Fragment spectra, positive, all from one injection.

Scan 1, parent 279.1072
68.9983 40
99.0078 999 C4H3O3+
100.0123 57
102.0914 32
113.0214 33
117.0201 50
127.0009 107
129.0189 56 C5H5O4+
131.0358 178
141.0134 35
143.0340 60 C6H7O4+
145.0124 887 C5H5O5+
145.0491 168 C6H9O4+
146.0195 70
155.0305 129
159.0282 525 C6H7O5+
173.0441 234 C7H9O5+
174.0471 42
187.0654 31
202.1089 49
Result: Ion formula probably C11H19O8+. Confidence 0.56. It comes off at 3.7 min.

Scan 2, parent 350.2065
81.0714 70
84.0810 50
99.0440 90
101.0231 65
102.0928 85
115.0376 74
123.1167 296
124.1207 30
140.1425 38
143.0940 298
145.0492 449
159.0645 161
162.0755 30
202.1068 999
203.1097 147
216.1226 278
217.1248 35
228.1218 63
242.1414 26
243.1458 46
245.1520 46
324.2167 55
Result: Fragments with one fitting formula: 145.0492 C6H9O4+, 123.1167 C9H15+, 101.0231 C4H5O3+, 99.0440 C5H7O2+. It comes off at 3.7 min.

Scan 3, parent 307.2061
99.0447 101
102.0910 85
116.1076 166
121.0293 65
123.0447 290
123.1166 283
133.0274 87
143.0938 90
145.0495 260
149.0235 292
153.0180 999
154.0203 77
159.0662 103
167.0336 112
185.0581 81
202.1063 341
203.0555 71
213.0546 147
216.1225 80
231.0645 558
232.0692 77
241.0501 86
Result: Fragments with one fitting formula: 123.1166 C9H15+, 102.0910 C5H12NO+. It comes off at 3.8 min.

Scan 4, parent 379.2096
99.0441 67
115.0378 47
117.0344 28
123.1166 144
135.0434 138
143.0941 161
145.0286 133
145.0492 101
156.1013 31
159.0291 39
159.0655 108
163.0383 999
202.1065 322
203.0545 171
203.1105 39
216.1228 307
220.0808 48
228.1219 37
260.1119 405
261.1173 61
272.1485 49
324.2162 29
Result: Fragments with one fitting formula: 159.0655 C7H11O4+, 145.0492 C6H9O4+, 123.1166 C9H15+, 99.0441 C5H7O2+. It comes off at 3.8 min.

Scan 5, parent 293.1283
98.9753 25
102.0921 39
123.1162 37
143.0937 22
145.0128 22
145.0497 45
202.1078 61
204.0799 60 C15H10N+ (loss of C3H7NO2)
205.0883 107 C15H11N+•
206.0945 52
218.0954 319 C16H12N+ (loss of C2H5NO2)
219.1014 105
220.1114 999 C16H14N+ (loss of C2H3NO2)
221.1152 156
Result: Likely O=C(O)C1Cc2c([nH]c3ccccc23)C(c2ccccc2)N1 (C18H16N2O2, [M+H]+). Confidence 0.73. It comes off at 3.8 min.
Structure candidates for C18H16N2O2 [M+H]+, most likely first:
- O=C(O)C1Cc2c([nH]c3ccccc23)C(c2ccccc2)N1 73%
- something else 27%

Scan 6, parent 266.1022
91.0545 128 C7H7+
98.9731 39
103.0517 48
105.0339 999 C7H5O+
106.0372 60
135.0797 86 C9H11O+
144.0811 60 C10H10N+
145.0658 48
149.0987 36
158.0965 135 C11H12N+
159.1002 38
168.0807 43 C12H10N+ (loss of CH6O5)
186.0922 366 C12H12NO+ (loss of CH4O4)
187.0964 76
190.0615 42
218.1187 69
Result: Ion formula probably C13H16NO5+. Confidence 0.56. It comes off at 4.0 min.

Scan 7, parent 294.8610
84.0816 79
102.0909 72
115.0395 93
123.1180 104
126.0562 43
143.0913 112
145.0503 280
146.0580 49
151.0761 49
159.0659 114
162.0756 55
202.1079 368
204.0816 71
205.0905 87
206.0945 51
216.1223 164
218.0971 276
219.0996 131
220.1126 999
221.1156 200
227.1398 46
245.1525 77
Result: No annotation. It comes off at 4.0 min.

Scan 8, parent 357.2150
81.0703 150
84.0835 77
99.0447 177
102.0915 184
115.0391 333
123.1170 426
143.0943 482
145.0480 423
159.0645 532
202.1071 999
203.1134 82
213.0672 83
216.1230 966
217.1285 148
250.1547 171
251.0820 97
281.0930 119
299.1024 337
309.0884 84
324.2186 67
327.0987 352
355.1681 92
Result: Likely magnesium adduct ion: MgC17H34N2O2Cl+. Confidence 0.51. It comes off at 4.0 min.

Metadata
Source given for the study: food fermentation metagenome
Acquired on: maXis
Preparation in this study: Standard ethanol extraction; C18 reversed-phase UHPLC; Bruker maXis Impact QTOF, positive mode data-dependent MS/MS.
Sample: extract: ethanol; method: C18 UHPLC, positive mode, maXis Impact; material: JG organic herbal infusion; cherries, raspberries, hibiscus; beverage type: plant
Title: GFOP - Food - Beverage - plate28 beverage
Tags: food, beverage, GFOP
